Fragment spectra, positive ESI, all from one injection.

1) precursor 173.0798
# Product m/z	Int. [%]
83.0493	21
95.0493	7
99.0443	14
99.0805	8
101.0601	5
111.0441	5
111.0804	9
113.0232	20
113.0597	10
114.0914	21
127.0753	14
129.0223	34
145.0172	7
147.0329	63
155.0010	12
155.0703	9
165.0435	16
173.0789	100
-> Mass differences fit H2O to 155.0703, CH2O2 to 127.0753, C2H4O2 to 113.0597, C2H2O3 to 99.0805. By mass alone: 155.0703 C8H11O3+, 127.0753 C7H11O2+, 113.0597 C6H9O2+, 113.0232 C5H5O3+, 111.0804 C7H11O+, 99.0805 C6H11O+, 99.0443 C5H7O2+, 83.0493 C5H7O+. Eluted at 0.5 min.

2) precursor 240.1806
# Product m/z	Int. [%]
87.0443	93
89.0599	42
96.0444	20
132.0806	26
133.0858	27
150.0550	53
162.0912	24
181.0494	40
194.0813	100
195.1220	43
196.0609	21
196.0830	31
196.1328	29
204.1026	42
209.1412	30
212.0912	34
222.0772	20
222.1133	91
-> Mass differences fit C2H7N to 195.1220. Ion formula C10H26NO5+; adduct and structure open. This scan alone may not settle the call. Eluted at 0.5 min.

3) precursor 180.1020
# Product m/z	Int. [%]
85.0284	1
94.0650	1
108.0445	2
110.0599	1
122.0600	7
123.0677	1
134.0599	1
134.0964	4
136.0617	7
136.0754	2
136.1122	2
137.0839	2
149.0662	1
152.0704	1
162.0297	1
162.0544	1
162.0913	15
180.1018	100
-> Mass differences fit H2O to 162.0913, CO2 to 136.1122, CH2O2 to 134.0964. C10H14NO2+; most likely C10H13NO2 as [M+H]+. No structure assigned. Eluted at 0.5 min.
Possible structures for C10H13NO2 [M+H]+ (probability): 0.06 Maltoxazine, O=C1CCC2=C1N1CCCC1OC2; 0.04 CC(O)=C1CC(=O)C2=C1CCCN2; 0.90 other

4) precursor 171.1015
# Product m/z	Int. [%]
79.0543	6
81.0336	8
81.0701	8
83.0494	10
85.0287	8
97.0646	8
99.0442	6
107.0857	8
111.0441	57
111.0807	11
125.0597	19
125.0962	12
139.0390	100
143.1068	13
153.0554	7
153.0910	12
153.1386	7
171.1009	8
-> Mass differences fit H2O to 153.0910, CO to 143.1068, C2H6O to 125.0597, C2H4O2 to 111.0807. Assigned ions: 153.0910 C9H13O2+, 143.1068 C8H15O2+, 125.0597 C7H9O2+, 111.0441 C6H7O2+. C9H15O3+; most likely C9H14O3 as [M+H]+. No structure assigned. Eluted at 0.5 min.

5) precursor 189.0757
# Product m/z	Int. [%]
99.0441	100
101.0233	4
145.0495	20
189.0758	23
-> Fragments: 145.0495 C6H9O4+, 99.0441 C5H7O2+. Tentative composition C8H13O5+. Eluted at 0.6 min.
Possible structures (probability): 0.30 1,4,7-trioxacycloundecane-8,11-dione, O=C1CCC(=O)OCCOCCO1 as [M+H]+; 0.09 bis(2-hydroxyethyl) butanedioate, O=C(CCC(=O)OCCO)OCCO as [M+H-H2O]+; 0.61 other

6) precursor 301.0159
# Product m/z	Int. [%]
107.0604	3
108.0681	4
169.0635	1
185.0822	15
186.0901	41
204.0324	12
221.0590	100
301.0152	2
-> Mass differences fit SO3 to 221.0590. Ranked ion formulas (unconfirmed): C10H10ClN4O3S+ (96% of fragment height). Eluted at 0.6 min.

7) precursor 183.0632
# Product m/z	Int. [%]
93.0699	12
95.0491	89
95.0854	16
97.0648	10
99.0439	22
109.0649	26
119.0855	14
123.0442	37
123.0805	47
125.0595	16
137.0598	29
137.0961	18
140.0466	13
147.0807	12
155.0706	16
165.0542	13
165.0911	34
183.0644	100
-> By mass alone: 125.0595 C7H9O2+, 123.0805 C8H11O+, 99.0439 C5H7O2+, 97.0648 C6H9O+, 95.0854 C7H11+, 95.0491 C6H7O+, 93.0699 C7H9+. Eluted at 0.6 min.

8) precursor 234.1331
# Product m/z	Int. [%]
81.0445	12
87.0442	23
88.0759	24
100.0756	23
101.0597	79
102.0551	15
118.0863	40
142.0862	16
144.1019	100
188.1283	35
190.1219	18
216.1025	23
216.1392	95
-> Mass differences fit CH2O2 to 188.1283, C6H10O4 to 88.0759. Tentative composition C10H20NO5+. Eluted at 0.6 min.

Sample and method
Source given for the study: Homo sapiens
MS platform: Q Exactive
Sample: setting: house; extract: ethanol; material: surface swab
Data set: Homechem LCMS data
Tags: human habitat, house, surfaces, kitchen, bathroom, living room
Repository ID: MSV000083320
